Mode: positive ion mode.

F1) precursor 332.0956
297.0948 | 10000
297.0584 | 9805 C13H13O8+ (H2O + NH3 lost)
279.0849 | 7448
315.0688 | 5744 C13H15O9+ (NH3 lost)
251.0903 | 5336
315.1050 | 5029
251.0540 | 4845 C12H11O6+ (CH7NO3 lost)
279.0481 | 4480 C13H11O7+ (2 H2O + NH3 lost)
269.0642 | 4224 C12H13O7+ (CH5NO2 lost)
233.0800 | 4161
223.0596 | 3241 C11H11O5+ (C2H7NO4 lost)
205.0856 | 3218 C12H13O3+ (CH5NO6 lost)
261.0744 | 2898
269.1010 | 2662
209.0436 | 2236 C10H9O5+ (C3H9NO4 lost)
233.0437 | 2228 C12H9O5+ (CH9NO4 lost)
283.0432 | 2220 C12H11O8+ (CH7NO lost)
219.0279 | 2195 C11H7O5+ (C2H11NO4 lost)
191.0697 | 2164 C11H11O3+ (C2H7NO6 lost)
205.0479 | 2092 C11H9O4+ (C2H9NO5 lost)
279.1208 | 2073
237.0388 | 2007 C11H9O6+ (C2H9NO3 lost)
191.0325 | 2003 C10H7O4+ (C3H11NO5 lost)
297.1306 | 1932
137.0594 | 1889 C8H9O2+ (C5H9NO7 lost)
255.0482 | 1882 C11H11O7+ (C2H7NO2 lost)
237.0738 | 1832
161.0588 | 1783 C10H9O2+ (C3H9NO7 lost)
Assignment: Likely formula C13H14O9 ([M+NH4]+, ion C13H18NO9+). Retention 1.7 min.

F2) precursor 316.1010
281.0641 | 10000 C13H13O7+ (H2O + NH3 lost)
299.0742 | 8379 C13H15O8+ (NH3 lost)
281.1004 | 6807
253.0695 | 5474 C12H13O6+ (CH5NO2 lost)
299.1113 | 5229
235.0595 | 5029 C12H11O5+ (CH7NO3 lost)
263.0899 | 3767
263.0551 | 3672
235.0954 | 2866
221.0795 | 2576 C12H13O4+ (CH5NO4 lost)
239.0537 | 2336 C11H11O6+ (C2H7NO2 lost)
175.0749 | 2283 C11H11O2+ (C2H7NO6 lost)
193.0488 | 2052 C10H9O4+ (C3H9NO4 lost)
207.0639 | 1921 C11H11O4+ (C2H7NO4 lost)
217.0480 | 1903 C12H9O4+ (CH9NO4 lost)
191.0690 | 1880 C11H11O3+ (C2H7NO5 lost)
217.0853 | 1777
137.0589 | 1761 C8H9O2+ (C5H9NO6 lost)
221.0434 | 1133 C11H9O5+ (C2H9NO3 lost)
161.0595 | 1107 C10H9O2+ (C3H9NO6 lost)
238.0690 | 1107
175.0381 | 1075 C10H7O3+ (C3H11NO5 lost)
147.0436 | 1044 C9H7O2+ (C4H11NO6 lost)
163.0741 | 980 C10H11O2+ (C3H7NO6 lost)
245.0446 | 883
245.0798 | 811
267.0486 | 803 C12H11O7+ (CH7NO lost)
189.0907 | 797 C12H13O2+ (CH5NO6 lost)
Assignment: Likely formula C13H14O8 ([M+NH4]+, ion C13H18NO8+). Retention 1.7 min.

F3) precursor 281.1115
281.1113 | 10000 C13H17N2O5+ (precursor)
263.1024 | 3525 C13H15N2O4+ (H2O lost)
263.1342 | 1802
263.0540 | 1133
123.0790 | 1082 C8H11O+ (C5H6N2O4 lost)
249.0872 | 1066
217.0968 | 859 C12H13N2O2+ (CH2O2 + H2O lost)
235.1060 | 848 C12H15N2O3+ (CH2O2 lost)
245.1274 | 837
219.1124 | 695 C12H15N2O2+ (CH2O3 lost)
193.0489 | 651 C10H9O4+ (C3H8N2O lost)
221.0427 | 635 C11H9O5+ (C2H8N2 lost)
175.0745 | 598 C11H11O2+ (C2H6N2O3 lost)
189.0534 | 566 C11H9O3+ (C2H8N2O2 lost)
264.0859 | 559 C13H14NO5+ (NH3 lost)
175.0378 | 553 C10H7O3+ (C3H10N2O2 lost)
236.0903 | 542 C12H14NO4+ (CH3NO lost)
161.0587 | 495 C10H9O2+ (C3H8N2O3 lost)
165.0539 | 331 C9H9O3+ (C4H8N2O2 lost)
231.0756 | 329 C12H11N2O3+ (CH6O2 lost)
263.0180 | 319
217.0483 | 314 C12H9O4+ (CH8N2O lost)
189.0894 | 311 C12H13O2+ (CH4N2O3 lost)
163.0749 | 309 C10H11O2+ (C3H6N2O3 lost)
245.0887 | 303
133.0644 | 285 C9H9O+ (C4H8N2O4 lost)
221.0939 | 283
235.0225 | 276
Assignment: Tentative composition C13H17N2O5+. Retention 1.9 min.

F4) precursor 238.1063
238.1054 | 10000 C12H16NO4+ (precursor)
220.0953 | 3904 C12H14NO3+ (H2O lost)
206.0803 | 2085 C11H12NO3+ (CH4O lost)
192.1006 | 1824 C11H14NO2+ (CH2O2 lost)
220.0600 | 1666
206.0437 | 1188
178.0844 | 1031
137.0705 | 862
220.1296 | 820
192.0642 | 759 C10H10NO3+ (C2H6O lost)
178.0479 | 656
202.0842 | 508
176.1062 | 452 C11H14NO+ (CH2O3 lost)
150.0902 | 430 C9H12NO+ (C3H4O3 lost)
101.0591 | 421 C5H9O2+ (C7H7NO2 lost)
194.1155 | 396
176.0688 | 395
210.1107 | 386 C11H16NO3+ (CO lost)
202.0484 | 370
210.0734 | 354
160.0740 | 218
143.0687 | 212
168.0274 | 205
124.0386 | 197 C6H6NO2+ (C6H10O2 lost)
179.0808 | 196
150.0536 | 179 C8H8NO2+ (C4H8O2 lost)
166.0849 | 175 C9H12NO2+ (C3H4O2 lost)
196.0586 | 173 C9H10NO4+ (C3H6 lost)
Assignment: Tentative composition C12H16NO4+. This spectrum alone may not be enough to confirm it. Retention 1.9 min.

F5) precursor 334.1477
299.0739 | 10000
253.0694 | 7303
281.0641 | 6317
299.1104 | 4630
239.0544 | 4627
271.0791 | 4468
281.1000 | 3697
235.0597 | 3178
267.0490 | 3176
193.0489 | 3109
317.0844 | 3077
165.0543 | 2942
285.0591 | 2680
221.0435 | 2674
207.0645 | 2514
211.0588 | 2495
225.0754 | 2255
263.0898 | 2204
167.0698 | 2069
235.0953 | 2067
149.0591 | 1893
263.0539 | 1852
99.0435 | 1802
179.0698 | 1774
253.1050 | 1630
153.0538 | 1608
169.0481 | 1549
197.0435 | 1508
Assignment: Likely metal adduct ion. Retention 1.9 min.

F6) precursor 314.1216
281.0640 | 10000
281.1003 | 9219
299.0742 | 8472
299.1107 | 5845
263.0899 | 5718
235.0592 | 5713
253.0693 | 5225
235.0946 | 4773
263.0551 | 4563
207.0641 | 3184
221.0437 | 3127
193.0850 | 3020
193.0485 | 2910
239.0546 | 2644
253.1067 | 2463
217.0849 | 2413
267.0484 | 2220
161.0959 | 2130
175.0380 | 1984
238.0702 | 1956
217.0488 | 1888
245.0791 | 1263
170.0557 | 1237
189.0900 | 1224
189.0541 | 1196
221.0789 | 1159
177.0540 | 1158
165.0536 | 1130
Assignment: Low-mass fragments fit 170.0557 C6H8N3O3+. Retention 1.9 min.

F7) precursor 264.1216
264.1219 | 10000 C14H18NO4+ (precursor)
246.1324 | 880
229.0700 | 828
246.1116 | 814 C14H16NO3+ (H2O lost)
186.1117 | 600
211.0591 | 546
246.0752 | 533
183.0642 | 493 C9H11O4+ (C5H7N lost)
232.1169 | 432
114.0542 | 425 C5H8NO2+ (C9H10O2 lost)
141.0537 | 424 C7H9O3+ (C7H9NO lost)
140.0697 | 405 C7H10NO2+ (C7H8O2 lost)
127.0746 | 401 C7H11O2+ (C7H7NO2 lost)
99.0436 | 394 C5H7O2+ (C9H11NO2 lost)
172.0959 | 386 C8H14NO3+ (C6H4O lost)
98.0595 | 367 C5H8NO+ (C9H10O3 lost)
154.0855 | 365 C8H12NO2+ (C6H6O2 lost)
169.0485 | 333 C8H9O4+ (C6H9N lost)
218.1168 | 331 C13H16NO2+ (CH2O2 lost)
164.0695 | 322 C9H10NO2+ (C5H8O2 lost)
95.0487 | 312 C6H7O+ (C8H11NO3 lost)
204.1015 | 282 C12H14NO2+ (C2H4O2 lost)
155.0692 | 280 C8H11O3+ (C6H7NO lost)
214.1061 | 278 C10H16NO4+ (C4H2 lost)
123.0435 | 262 C7H7O2+ (C7H11NO2 lost)
113.0591 | 251 C6H9O2+ (C8H9NO2 lost)
128.0701 | 250 C6H10NO2+ (C8H8O2 lost)
218.0808 | 249 C12H12NO3+ (C2H6O lost)
Assignment: Tentative composition C14H18NO4+. Retention 2.0 min.

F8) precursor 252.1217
252.1221 | 10000 C13H18NO4+ (precursor)
234.1114 | 2240 C13H16NO3+ (H2O lost)
234.0737 | 1355
206.0792 | 1052
206.1163 | 947 C12H16NO2+ (CH2O2 lost)
115.0747 | 809 C6H11O2+ (C7H7NO2 lost)
220.0958 | 759 C12H14NO3+ (CH4O lost)
220.0583 | 742
192.0999 | 651
192.0638 | 643 C10H10NO3+ (C3H8O lost)
101.0595 | 587 C5H9O2+ (C8H9NO2 lost)
216.1011 | 445 C13H14NO2+ (2 H2O lost)
164.0699 | 393 C9H10NO2+ (C4H8O2 lost)
234.1482 | 392
138.0541 | 367 C7H8NO2+ (C6H10O2 lost)
188.0698 | 360 C11H10NO2+ (C2H8O2 lost)
234.0390 | 357
182.0437 | 332 C8H8NO4+ (C5H10 lost)
152.0700 | 296 C8H10NO2+ (C5H8O2 lost)
188.1058 | 279 C12H14NO+ (CH2O2 + H2O lost)
224.0908 | 264 C11H14NO4+ (C2H4 lost)
99.0434 | 179 C5H7O2+ (C8H11NO2 lost)
190.0852 | 177 C11H12NO2+ (C2H6O2 lost)
208.1320 | 174 C12H18NO2+ (CO2 lost)
178.0848 | 173 C10H12NO2+ (C3H6O2 lost)
174.0540 | 159 C10H8NO2+ (C3H10O2 lost)
216.0650 | 158
83.0490 | 158 C5H7O+ (C8H11NO3 lost)
Assignment: Likely formula C13H17NO4 ([M+H]+, ion C13H18NO4+). Retention 2.0 min.

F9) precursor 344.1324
309.0954 | 10000 C15H17O7+ (H2O + NH3 lost)
309.0584 | 5459
291.0847 | 5098 C15H15O6+ (2 H2O + NH3 lost)
327.1061 | 4766 C15H19O8+ (NH3 lost)
263.0904 | 4397 C14H15O5+ (CH7NO3 lost)
327.0691 | 3657
281.1016 | 3057 C14H17O6+ (CH5NO2 lost)
309.1312 | 2710
263.0527 | 2703
203.0691 | 2317 C12H11O3+ (C3H11NO5 lost)
245.0797 | 2209 C14H13O4+ (CH9NO4 lost)
281.0641 | 2192 C13H13O7+ (C2H9NO lost)
249.0756 | 1914 C13H13O5+ (C2H9NO3 lost)
235.0953 | 1837 C13H15O4+ (C2H7NO4 lost)
273.0742 | 1713 C15H13O5+ (H9NO3 lost)
267.0853 | 1696 C13H15O6+ (C2H7NO2 lost)
175.0746 | 1566 C11H11O2+ (C4H11NO6 lost)
291.0479 | 1548
221.0800 | 1525 C12H13O4+ (C3H9NO4 lost)
161.0588 | 1523 C10H9O2+ (C5H13NO6 lost)
217.0486 | 1523 C12H9O4+ (C3H13NO4 lost)
291.1202 | 1522
295.0804 | 1494 C14H15O7+ (CH7NO lost)
235.0599 | 1487 C12H11O5+ (C3H11NO3 lost)
231.0643 | 1454 C13H11O4+ (C2H11NO4 lost)
217.0854 | 1407 C13H13O3+ (C2H9NO5 lost)
177.0541 | 1349 C10H9O3+ (C5H13NO5 lost)
221.0435 | 1323
Assignment: Likely formula C15H18O8 ([M+NH4]+, ion C15H22NO8+). A better scan would help confirm this. Retention 2.2 min.

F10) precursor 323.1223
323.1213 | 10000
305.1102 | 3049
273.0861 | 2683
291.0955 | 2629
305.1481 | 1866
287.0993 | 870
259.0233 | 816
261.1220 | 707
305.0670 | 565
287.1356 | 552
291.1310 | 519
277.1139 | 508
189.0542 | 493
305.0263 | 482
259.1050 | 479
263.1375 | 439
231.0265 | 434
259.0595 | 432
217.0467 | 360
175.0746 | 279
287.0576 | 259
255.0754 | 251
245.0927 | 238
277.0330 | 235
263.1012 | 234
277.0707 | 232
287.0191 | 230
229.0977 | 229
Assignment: Composition C15H19N2O6+; not identified further. A better scan would help confirm this. Retention 2.3 min.

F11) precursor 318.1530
283.0796 | 10000
301.0898 | 4470
283.1156 | 4421 C14H19O6+ (H2O + NH3 lost)
237.0752 | 4258 C12H13O5+ (C2H11NO2 lost)
265.1053 | 4004 C14H17O5+ (2 H2O + NH3 lost)
223.0590 | 3611 C11H11O5+ (C3H13NO2 lost)
255.0847 | 3594 C12H15O6+ (C2H9NO lost)
265.0695 | 3518
251.0536 | 2357
195.0649 | 2339
167.0697 | 2186 C9H11O3+ (C5H13NO4 lost)
269.0643 | 2163
209.0795 | 2115 C11H13O4+ (C3H11NO3 lost)
177.0535 | 2013
241.0690 | 1816 C11H13O6+ (C3H11NO lost)
219.0646 | 1807 C12H11O4+ (C2H13NO3 lost)
205.0489 | 1743 C11H9O4+ (C3H15NO3 lost)
237.1110 | 1727 C13H17O4+ (CH7NO3 lost)
149.0594 | 1647 C9H9O2+ (C5H15NO5 lost)
163.0748 | 1628 C10H11O2+ (C4H13NO5 lost)
191.0697 | 1621 C11H11O3+ (C3H13NO4 lost)
177.0901 | 1611 C11H13O2+ (C3H11NO5 lost)
219.1006 | 1588 C13H15O3+ (CH9NO4 lost)
179.0696 | 1477
247.0949 | 1416 C14H15O4+ (H9NO3 lost)
301.1259 | 1309 C14H21O7+ (NH3 lost)
193.0851 | 1298 C11H13O3+ (C3H11NO4 lost)
151.0748 | 1240 C9H11O2+ (C5H13NO5 lost)
Assignment: Likely formula C14H20O7 ([M+NH4]+, ion C14H24NO7+). A better scan would help confirm this. Retention 2.5 min.

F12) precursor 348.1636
313.0898 | 10000
295.0796 | 5708
267.0848 | 4570 C13H15O6+ (C2H11NO2 lost)
295.1157 | 4242 C15H19O6+ (2 H2O + NH3 lost)
253.0695 | 3529 C12H13O6+ (C3H13NO2 lost)
207.0645 | 3429
249.0749 | 3401 C13H13O5+ (C2H13NO3 lost)
281.0638 | 3029
313.0531 | 3015
313.1262 | 2912 C15H21O7+ (H2O + NH3 lost)
235.0600 | 2816 C12H11O5+ (C3H15NO3 lost)
285.0953 | 2757 C13H17O7+ (C2H9NO lost)
179.0696 | 2699 C10H11O3+ (C5H15NO5 lost)
239.0900 | 2687 C12H15O5+ (C3H11NO3 lost)
299.0748 | 2608
221.0797 | 2431 C12H13O4+ (C3H13NO4 lost)
277.0688 | 2381
225.0739 | 2347
165.0540 | 2182 C9H9O3+ (C6H17NO5 lost)
193.0488 | 2081
191.0698 | 2074 C11H11O3+ (C4H15NO5 lost)
331.1009 | 1878
163.0744 | 1867 C10H11O2+ (C5H15NO6 lost)
95.0487 | 1778 C6H7O+
137.0591 | 1738 C8H9O2+
277.1058 | 1682 C15H17O5+ (H9NO3 lost)
125.0591 | 1650 C7H9O2+
330.1346 | 1610
Assignment: Tentative composition C15H26NO8+. Retention 2.5 min.

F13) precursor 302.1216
267.0849 | 10000 C13H15O6+ (H2O + NH3 lost)
285.0951 | 7661 C13H17O7+ (NH3 lost)
221.0801 | 4478 C12H13O4+ (CH7NO3 lost)
239.0899 | 4336 C12H15O5+ (CH5NO2 lost)
249.0744 | 4182 C13H13O5+ (2 H2O + NH3 lost)
267.1209 | 3877
207.0639 | 3452 C11H11O4+ (C2H9NO3 lost)
249.1111 | 2944
179.0689 | 2478 C10H11O3+ (C3H9NO4 lost)
225.0738 | 2321
193.0847 | 2216 C11H13O3+ (C2H7NO4 lost)
203.0696 | 1886 C12H11O3+ (CH9NO4 lost)
253.0683 | 1777
175.0749 | 1741 C11H11O2+ (C2H9NO5 lost)
285.1309 | 1740
161.0591 | 1619 C10H9O2+ (C3H11NO5 lost)
151.0748 | 1567 C9H11O2+ (C4H9NO5 lost)
163.0741 | 1539 C10H11O2+ (C3H9NO5 lost)
189.0539 | 1537 C11H9O3+ (C2H11NO4 lost)
221.1148 | 1506
177.0897 | 1493 C11H13O2+ (C2H7NO5 lost)
207.1015 | 1477 C12H15O3+ (CH5NO4 lost)
203.1059 | 1342
137.0591 | 1324 C8H9O2+ (C5H11NO5 lost)
235.0588 | 1307 C12H11O5+ (CH9NO2 lost)
189.0903 | 1274 C12H13O2+ (CH7NO5 lost)
181.0850 | 1255 C10H13O3+ (C3H7NO4 lost)
165.0541 | 1224 C9H9O3+ (C4H11NO4 lost)
Assignment: Tentative composition C13H20NO7+. Retention 2.7 min.

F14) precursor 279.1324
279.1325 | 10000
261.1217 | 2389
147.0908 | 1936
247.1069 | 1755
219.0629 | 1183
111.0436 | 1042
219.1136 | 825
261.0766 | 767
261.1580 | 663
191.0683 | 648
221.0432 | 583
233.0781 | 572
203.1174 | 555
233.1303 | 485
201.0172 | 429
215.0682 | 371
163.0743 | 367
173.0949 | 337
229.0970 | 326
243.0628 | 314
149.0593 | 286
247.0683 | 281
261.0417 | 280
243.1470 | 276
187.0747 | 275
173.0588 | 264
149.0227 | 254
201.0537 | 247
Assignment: Probably not a sample metabolite as such: calcium adduct ion, CaC8H23N4O4+. Retention 3.0 min.

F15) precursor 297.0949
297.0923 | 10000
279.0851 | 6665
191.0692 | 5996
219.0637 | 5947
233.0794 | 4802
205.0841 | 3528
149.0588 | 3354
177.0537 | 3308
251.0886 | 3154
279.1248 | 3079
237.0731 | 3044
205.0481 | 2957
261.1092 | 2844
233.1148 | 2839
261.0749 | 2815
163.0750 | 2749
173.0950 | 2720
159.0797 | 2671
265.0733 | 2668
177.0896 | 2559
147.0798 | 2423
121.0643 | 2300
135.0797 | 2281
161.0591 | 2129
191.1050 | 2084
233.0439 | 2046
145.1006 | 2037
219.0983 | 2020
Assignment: Formula candidates: C14H17O7+, score 0.84. Top candidate: [M+H]+ of C14H16O7. Assuming C14H17O7+: fragments: 279.0851 C14H15O6+, 261.0749 C14H13O5+, 233.0794 C13H13O4+, 233.0439 C12H9O5+, 219.0637 C12H11O4+, 205.0841 C12H13O3+, 205.0481 C11H9O4+, 191.1050 C12H15O2+, 191.0692 C11H11O3+, 177.0896 C11H13O2+, 177.0537 C10H9O3+, 173.0950 C12H13O+, 163.0750 C10H11O2+, 161.0591 C10H9O2+, 159.0797 C11H11O+, 149.0588 C9H9O2+, 147.0798 C10H11O+, 145.1006 C11H13+, 135.0797 C9H11O+, 121.0643 C8H9O+. Losses from the precursor: H2O to 279.0851, CH2O2 to 251.0886, C2H4O2 to 237.0731, CH2O2 + H2O to 233.0794. Retention 3.0 min.

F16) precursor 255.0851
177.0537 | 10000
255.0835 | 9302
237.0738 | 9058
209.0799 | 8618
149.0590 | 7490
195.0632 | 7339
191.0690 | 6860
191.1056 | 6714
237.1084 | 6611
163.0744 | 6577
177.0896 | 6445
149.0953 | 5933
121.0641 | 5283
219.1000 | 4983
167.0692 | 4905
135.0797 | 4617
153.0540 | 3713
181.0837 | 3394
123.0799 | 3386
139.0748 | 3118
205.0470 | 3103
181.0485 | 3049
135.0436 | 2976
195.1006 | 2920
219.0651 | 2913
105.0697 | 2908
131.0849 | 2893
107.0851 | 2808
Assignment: Losses from the precursor: H2O to 237.0738, CH2O2 to 209.0799, C2H4O2 to 195.0632, CH2O2 + H2O to 191.0690. Low-mass fragments fit 153.0540 C8H9O3+, 149.0953 C10H13O+, 139.0748 C8H11O2+, 135.0797 C9H11O+, 131.0849 C10H11+, 123.0799 C8H11O+, 121.0641 C8H9O+, 107.0851 C8H11+, 105.0697 C8H9+. Retention 3.1 min.

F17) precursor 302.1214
267.0850 | 10000 C13H15O6+ (H2O + NH3 lost)
285.0954 | 8096 C13H17O7+ (NH3 lost)
267.1212 | 6104
239.0903 | 5415 C12H15O5+ (CH5NO2 lost)
249.1109 | 5249
221.0804 | 4824 C12H13O4+ (CH7NO3 lost)
207.0642 | 4133 C11H11O4+ (C2H9NO3 lost)
249.0747 | 3655 C13H13O5+ (2 H2O + NH3 lost)
179.0697 | 3115 C10H11O3+ (C3H9NO4 lost)
285.1315 | 3076
221.1161 | 2927
193.0851 | 2727 C11H13O3+ (C2H7NO4 lost)
225.0745 | 2449 C11H13O5+ (C2H7NO2 lost)
189.0538 | 2234 C11H9O3+ (C2H11NO4 lost)
207.1000 | 2073 C12H15O3+ (CH5NO4 lost)
253.0693 | 1945 C12H13O6+ (CH7NO lost)
161.0953 | 1880 C11H13O+ (C2H7NO6 lost)
151.0748 | 1855 C9H11O2+ (C4H9NO5 lost)
175.0745 | 1808 C11H11O2+ (C2H9NO5 lost)
203.1060 | 1771
165.0543 | 1769 C9H9O3+ (C4H11NO4 lost)
231.1010 | 1743
235.0589 | 1653 C12H11O5+ (CH9NO2 lost)
189.0903 | 1626 C12H13O2+ (CH7NO5 lost)
177.0903 | 1621 C11H13O2+ (C2H7NO5 lost)
203.0695 | 1572 C12H11O3+ (CH9NO4 lost)
135.0799 | 1542 C9H11O+ (C4H9NO6 lost)
179.1053 | 1509 C11H15O2+ (C2H5NO5 lost)
Assignment: Tentative composition C13H20NO7+. Retention 3.1 min.

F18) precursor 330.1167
295.1159 | 10000
295.0796 | 7012 C14H15O7+ (H2O + NH3 lost)
277.1052 | 5874
313.1263 | 4722
313.0896 | 4080 C14H17O8+ (NH3 lost)
249.1111 | 3804
267.0852 | 3286 C13H15O6+ (CH5NO2 lost)
231.1007 | 3127
235.0591 | 3079 C12H11O5+ (C2H9NO3 lost)
249.0744 | 2693 C13H13O5+ (CH7NO3 lost)
267.1217 | 2605
189.0897 | 2446 C12H13O2+ (C2H7NO6 lost)
217.0846 | 2407 C13H13O3+ (CH7NO5 lost)
235.0946 | 2378 C13H15O4+ (CH5NO4 lost)
281.0639 | 2285 C13H13O7+ (CH7NO lost)
277.0691 | 2155 C14H13O6+ (2 H2O + NH3 lost)
207.0643 | 2112 C11H11O4+ (C3H9NO4 lost)
221.0801 | 2094 C12H13O4+ (C2H7NO4 lost)
189.0540 | 1971 C11H9O3+ (C3H11NO5 lost)
203.1058 | 1862 C13H15O2+ (CH5NO6 lost)
253.0697 | 1833 C12H13O6+ (C2H7NO2 lost)
175.0744 | 1782 C11H11O2+ (C3H9NO6 lost)
259.0952 | 1744
161.0957 | 1678 C11H13O+ (C3H7NO7 lost)
217.0492 | 1536 C12H9O4+ (C2H11NO4 lost)
203.0690 | 1528 C12H11O3+ (C2H9NO5 lost)
263.0535 | 1443 C13H11O6+ (CH9NO2 lost)
179.0695 | 1344 C10H11O3+ (C4H9NO5 lost)
Assignment: Likely formula C14H16O8 ([M+NH4]+, ion C14H20NO8+). Retention 3.2 min.

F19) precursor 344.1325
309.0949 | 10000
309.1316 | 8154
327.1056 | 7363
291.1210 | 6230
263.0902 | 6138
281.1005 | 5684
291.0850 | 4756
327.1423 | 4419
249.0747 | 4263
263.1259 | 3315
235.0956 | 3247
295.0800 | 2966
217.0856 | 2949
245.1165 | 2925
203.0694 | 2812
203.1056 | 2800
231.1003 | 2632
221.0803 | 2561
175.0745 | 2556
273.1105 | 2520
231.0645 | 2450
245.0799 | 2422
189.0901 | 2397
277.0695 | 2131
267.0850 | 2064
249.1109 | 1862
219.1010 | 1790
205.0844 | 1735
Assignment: Likely metal adduct ion. Retention 3.6 min.

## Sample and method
Source given for the study: environmental samples
MS platform: Q Exactive
Study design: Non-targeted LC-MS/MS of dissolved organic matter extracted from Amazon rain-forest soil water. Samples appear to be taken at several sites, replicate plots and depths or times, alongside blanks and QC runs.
Material: soil dissolved organic matter
Extract: solid phase extraction (PPL), methanol
Method: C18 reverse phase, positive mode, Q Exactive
Data set: Soil DOM
MassIVE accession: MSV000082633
